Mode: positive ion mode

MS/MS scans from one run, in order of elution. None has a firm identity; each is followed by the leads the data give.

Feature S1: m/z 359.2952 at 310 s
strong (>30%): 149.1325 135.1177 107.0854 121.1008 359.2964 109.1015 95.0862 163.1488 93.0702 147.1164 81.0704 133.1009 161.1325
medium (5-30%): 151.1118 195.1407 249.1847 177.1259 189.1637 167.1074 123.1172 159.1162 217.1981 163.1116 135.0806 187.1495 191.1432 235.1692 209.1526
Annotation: [M+H-H2O]+ of C24H40O3; best candidate, uncertain: Lithocholic acid, CC(CCC(=O)O)C1CCC2C3CCC4CC(O)CCC4(C)C3CCC12C. Class: Steroids and steroid derivatives. (p = 0.60).
Candidates for C24H40O3 [M+H-H2O]+, with the chance of each: Lithocholic acid, CC(CCC(=O)O)C1CCC2C3CCC4CC(O)CCC4(C)C3CCC12C, p=0.60 | CC(CCC(=O)O)C1CCC2C3CCC4CCCC(O)C4(C)C3CCC12C, p=0.04 | 7alpha-Hydroxy-5beta-cholan-24-oic Acid, CC(CCC(=O)O)C1CCC2C3C(O)CC4CCCCC4(C)C3CCC12C, p=0.03 | other, p=0.33
Peak formulas, by exact mass: 81.0704: C6H9+ | 93.0702: C7H9+ | 95.0862: C7H11+ | 107.0854: C8H11+ | 109.1015: C8H13+ | 121.1008: C9H13+ | 123.1172: C9H15+ | 133.1009: C10H13+ | 135.0806: C9H11O+ | 135.1177: C10H15+ | 147.1164: C11H15+ | 149.1325: C11H17+ | 151.1118: C10H15O+ | 159.1162: C12H15+ | 161.1325: C12H17+ | 163.1116: C11H15O+ | 163.1488: C12H19+ | 167.1074: C10H15O2+ | 189.1637: C14H21+ | 191.1432: C13H19O+ | 235.1692: C15H23O2+ | 249.1847: C16H25O2+ | 359.2964: precursor

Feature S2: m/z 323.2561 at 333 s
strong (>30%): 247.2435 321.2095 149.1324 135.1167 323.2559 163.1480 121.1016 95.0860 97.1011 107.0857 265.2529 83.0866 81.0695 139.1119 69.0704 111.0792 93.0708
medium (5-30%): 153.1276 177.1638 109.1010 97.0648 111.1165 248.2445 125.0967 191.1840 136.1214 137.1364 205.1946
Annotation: Ion formula probably C18H36NaO3+. (p = 0.75).
Candidates for C18H36O3 [M+Na]+, with the chance of each: 18-hydroxyoctadecanoic acid, O=C(O)CCCCCCCCCCCCCCCCCO, p=0.24 | 10(S)-Hydroxyoctadecanoic acid, CCCCCCCCC(O)CCCCCCCCC(=O)O, p=0.11 | 9-hydroxy-octadecanoate, CCCCCCCCCC(O)CCCCCCCC(=O)O, p=0.04 | 11-Hydroxystearic acid, CCCCCCCC(O)CCCCCCCCCC(=O)O, p=0.04 | other, p=0.57
Peak formulas, by exact mass: 69.0704: C5H9+ | 81.0695: C6H9+ | 93.0708: C7H9+ | 95.0860: C7H11+ | 97.0648: C6H9O+ | 97.1011: C7H13+ | 107.0857: C8H11+ | 109.1010: C8H13+ | 111.1165: C8H15+ | 121.1016: C9H13+ | 125.0967: C8H13O+ | 135.1167: C10H15+ | 139.1119: C9H15O+ | 149.1324: C11H17+ | 153.1276: C10H17O+ | 163.1480: C12H19+ | 177.1638: C13H21+ | 205.1946: C15H25+ | 265.2529: C18H33O+ loss of H3NaO2 | 323.2559: precursor

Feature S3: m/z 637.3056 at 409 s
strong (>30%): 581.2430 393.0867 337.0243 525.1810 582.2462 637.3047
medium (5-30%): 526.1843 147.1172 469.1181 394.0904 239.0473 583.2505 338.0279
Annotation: Ion formula probably C33H51O8P2+. (p = 0.58).
Candidates for C33H50O8P2 [M+H]+, with the chance of each: CC(C)(C)c1ccc(OP2(=O)OCC3(CO2)COP(=O)(Oc2ccc(C(C)(C)C)cc2C(C)(C)C)OC3)c(C(C)(C)C)c1, p=0.47 | other, p=0.53
Peak formulas, by exact mass: 147.1172: C11H15+ | 239.0473: C11H12O4P+ | 337.0243: C11H15O8P2+ | 393.0867: C15H23O8P2+ | 469.1181: C21H27O8P2+ | 525.1810: C25H35O8P2+ | 581.2430: C29H43O8P2+ loss of C4H8 | 637.3047: precursor

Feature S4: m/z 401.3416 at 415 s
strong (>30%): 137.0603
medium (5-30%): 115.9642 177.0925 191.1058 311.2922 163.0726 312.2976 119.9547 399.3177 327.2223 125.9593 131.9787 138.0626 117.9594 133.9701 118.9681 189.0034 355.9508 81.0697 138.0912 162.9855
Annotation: Ion formula probably C27H45O2+.

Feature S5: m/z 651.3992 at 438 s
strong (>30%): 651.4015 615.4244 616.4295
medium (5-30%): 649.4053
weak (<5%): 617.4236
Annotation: Ion C35H61ClNaO7+, likely [M+Na]+ of C35H61ClO7; structure open. (p = 0.87).
Candidates for C35H61ClO7 [M+Na]+, with the chance of each: CCC(CCC(C)C1CCC2C3CC(Cl)C4(O)CC(OC5OC(CO)C(O)C(O)C5O)CCC4(C)C3CCC12C)C(C)C, p=0.46 | other, p=0.54
Peak formulas, by exact mass: 615.4244: C35H60NaO7+ loss of HCl | 616.4295: C35H61NaO7+• | 651.4015: precursor

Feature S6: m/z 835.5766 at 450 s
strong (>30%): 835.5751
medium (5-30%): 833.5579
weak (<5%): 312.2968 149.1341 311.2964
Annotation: Ion formula probably C42H84NaO14+. This ion alone may not settle the call.

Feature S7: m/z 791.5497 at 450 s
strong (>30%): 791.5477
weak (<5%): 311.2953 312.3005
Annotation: Tentatively CCCCCCCCCCCCCCCCCC(=O)OCCOCCOCCOCCOCCOCCOCCOCCOCCOCCOCCO or a related isomer (C40H80O13, [M+Na]+). This ion alone may not settle the call. (p = 0.55).
Peak formulas, by exact mass: 311.2953: C20H39O2+ | 791.5477: precursor

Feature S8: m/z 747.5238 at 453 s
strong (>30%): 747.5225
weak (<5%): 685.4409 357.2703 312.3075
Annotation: Ion formula probably C38H76NaO12+. A better scan would help confirm this.

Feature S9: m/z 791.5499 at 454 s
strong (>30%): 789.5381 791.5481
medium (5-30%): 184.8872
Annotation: Composition C40H80NaO13+; not identified further. This ion alone may not settle the call.

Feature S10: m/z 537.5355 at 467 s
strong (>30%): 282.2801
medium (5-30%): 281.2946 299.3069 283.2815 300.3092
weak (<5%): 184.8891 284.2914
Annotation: Tentatively N-[2-(hexadecanoylamino)ethyl]hexadecanamide, CCCCCCCCCCCCCCCC(=O)NCCNC(=O)CCCCCCCCCCCCCCC or a related isomer (C34H68N2O2, [M+H]+). Class: Fatty Acyls. (p = 0.68).
Candidates for C34H68N2O2 [M+H]+, with the chance of each: N-[2-(hexadecanoylamino)ethyl]hexadecanamide, CCCCCCCCCCCCCCCC(=O)NCCNC(=O)CCCCCCCCCCCCCCC, p=0.68 | other, p=0.32
Peak formulas, by exact mass: 281.2946: C18H37N2+ | 282.2801: C18H36NO+ | 299.3069: C18H39N2O+

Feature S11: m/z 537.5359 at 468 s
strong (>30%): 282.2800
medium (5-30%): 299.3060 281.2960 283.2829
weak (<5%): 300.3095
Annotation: Tentatively N-[2-(hexadecanoylamino)ethyl]hexadecanamide, CCCCCCCCCCCCCCCC(=O)NCCNC(=O)CCCCCCCCCCCCCCC or a related isomer (C34H68N2O2, [M+H]+). Class: Fatty Acyls. (p = 0.68).
Candidates for C34H68N2O2 [M+H]+, with the chance of each: N-[2-(hexadecanoylamino)ethyl]hexadecanamide, CCCCCCCCCCCCCCCC(=O)NCCNC(=O)CCCCCCCCCCCCCCC, p=0.68 | other, p=0.32
Peak formulas, by exact mass: 281.2960: C18H37N2+ | 282.2800: C18H36NO+ | 299.3060: C18H39N2O+

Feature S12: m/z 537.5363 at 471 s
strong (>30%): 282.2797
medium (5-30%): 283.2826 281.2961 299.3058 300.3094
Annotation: Tentatively N-[2-(hexadecanoylamino)ethyl]hexadecanamide, CCCCCCCCCCCCCCCC(=O)NCCNC(=O)CCCCCCCCCCCCCCC or a related isomer (C34H68N2O2, [M+H]+). Class: Fatty Acyls. (p = 0.68).
Candidates for C34H68N2O2 [M+H]+, with the chance of each: N-[2-(hexadecanoylamino)ethyl]hexadecanamide, CCCCCCCCCCCCCCCC(=O)NCCNC(=O)CCCCCCCCCCCCCCC, p=0.68 | other, p=0.32
Peak formulas, by exact mass: 281.2961: C18H37N2+ | 282.2797: C18H36NO+ | 299.3058: C18H39N2O+

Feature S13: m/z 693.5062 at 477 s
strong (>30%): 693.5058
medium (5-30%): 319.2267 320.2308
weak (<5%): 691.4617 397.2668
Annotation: Ion formula probably C40H65N6O4+. (p = 0.66).
Candidates for C40H65N6O4 [M]+, with the chance of each: CCCCCCCC1CC2CCC3C(C(=O)OCCCCOC(=O)C4=C(C)NC5=[N+]6C(CCC46)CC(CCCCCCC)N5)=C(C)NC(=N1)N23, p=0.10 | other, p=0.90
Peak formulas, by exact mass: 319.2267: C20H31O3+ | 693.5058: precursor

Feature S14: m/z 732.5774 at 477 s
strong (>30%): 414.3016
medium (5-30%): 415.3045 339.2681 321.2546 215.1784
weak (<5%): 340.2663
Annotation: Ion C44H78NO7+, likely [M+H]+ of C44H77NO7; structure open. (p = 0.86).
Candidates for C44H77NO7 [M+H]+, with the chance of each: CCCCCCC(O)CCCCCCCCCCC(=O)OC1CCC2(C)C(CCC3C2CC(O)C2(C)C(C(C)CCC(=O)NCC(=O)O)CCC32)C1 (in silico), p=0.16 | other, p=0.84
Peak formulas, by exact mass: 339.2681: C24H35O+ | 414.3016: C26H40NO3+

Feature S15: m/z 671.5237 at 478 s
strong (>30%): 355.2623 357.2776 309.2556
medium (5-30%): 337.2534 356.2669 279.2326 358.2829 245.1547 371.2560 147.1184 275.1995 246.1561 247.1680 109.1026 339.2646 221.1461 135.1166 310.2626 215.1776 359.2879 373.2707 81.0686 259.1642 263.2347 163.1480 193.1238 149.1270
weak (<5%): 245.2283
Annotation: Ion C42H71O6+, likely [M+H]+ of C42H70O6; structure open. A better scan would help confirm this. (p = 0.71).
Peak formulas, by exact mass: 135.1166: C10H15+ | 163.1480: C12H19+ | 245.1547: C16H21O2+ | 279.2326: C18H31O2+ | 337.2534: C24H33O+ | 355.2623: C24H35O2+

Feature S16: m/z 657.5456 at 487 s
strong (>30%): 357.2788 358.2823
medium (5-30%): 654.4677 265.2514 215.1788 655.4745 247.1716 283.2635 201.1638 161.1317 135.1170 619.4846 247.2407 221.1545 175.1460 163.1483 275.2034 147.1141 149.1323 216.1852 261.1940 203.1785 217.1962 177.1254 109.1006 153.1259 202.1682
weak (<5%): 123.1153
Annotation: Ion C42H73O5+, likely [M+H]+ of C42H72O5; structure open. A better scan would help confirm this. (p = 0.79).
Candidates for C42H72O5 [M+H]+, with the chance of each: CCCCCCCCC=CCCCCCCCC(=O)OC1CCC2(C)C(C1)CC(O)C1C2CCC2(C)C(C(C)CCC(=O)O)CCC12 (in silico), p=0.08 | CCCCCCCCC=CCCCCCCCC(=O)OC1CCC2(C)C(CCC3C2CC(O)C2(C)C(C(C)CCC(=O)O)CCC32)C1, p=0.07 | CCCCCCCCC=CCCCCCCCC(=O)OC1CC2CC(O)CCC2(C)C2CCC3(C)C(C(C)CCC(=O)O)CCC3C12, p=0.04 | other, p=0.81
Peak formulas, by exact mass: 109.1006: C8H13+ | 135.1170: C10H15+ | 149.1323: C11H17+ | 161.1317: C12H17+ | 163.1483: C12H19+ | 201.1638: C15H21+ | 215.1788: C16H23+ | 217.1962: C16H25+ | 221.1545: C14H21O2+ | 283.2635: C18H35O2+ | 357.2788: C24H37O2+

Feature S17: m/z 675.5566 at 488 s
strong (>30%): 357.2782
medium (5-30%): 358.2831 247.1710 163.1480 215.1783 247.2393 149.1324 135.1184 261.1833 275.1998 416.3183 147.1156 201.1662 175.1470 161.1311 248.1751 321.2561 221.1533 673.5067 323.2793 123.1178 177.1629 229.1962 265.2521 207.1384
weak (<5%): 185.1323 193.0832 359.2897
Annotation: Ion C42H75O6+, likely [M+H]+ of C42H74O6; structure open. A better scan would help confirm this. (p = 0.78).
Candidates for C42H74O6 [M+H]+, with the chance of each: CCCCCCC(O)CCCCCCCCCCC(=O)OC1CCC2(C)C(C1)CC(O)C1C2CCC2(C)C(C(C)CCC(=O)O)CCC12 (in silico), p=0.11 | CCCCCCCCCCCCCCCCCC(=O)OC1CCC2(C)C(C1)CC(O)C1C2CC(O)C2(C)C(C(C)CCC(=O)O)CCC12, p=0.04 | other, p=0.85
Peak formulas, by exact mass: 123.1178: C9H15+ | 149.1324: C11H17+ | 163.1480: C12H19+ | 185.1323: C14H17+ | 207.1384: C13H19O2+ | 221.1533: C14H21O2+ | 229.1962: C17H25+ | 265.2521: C18H33O+ | 275.1998: C18H27O2+ | 357.2782: C24H37O2+

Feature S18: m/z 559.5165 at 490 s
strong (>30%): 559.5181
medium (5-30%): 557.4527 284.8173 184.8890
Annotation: Ion formula probably C34H68N2NaO2+. This ion alone may not settle the call.

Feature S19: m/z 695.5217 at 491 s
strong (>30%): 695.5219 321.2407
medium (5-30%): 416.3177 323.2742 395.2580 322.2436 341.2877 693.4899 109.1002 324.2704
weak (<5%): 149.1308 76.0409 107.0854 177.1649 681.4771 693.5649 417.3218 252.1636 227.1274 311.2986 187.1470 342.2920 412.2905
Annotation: Ion formula probably C42H72NaO6+. A better scan would help confirm this.
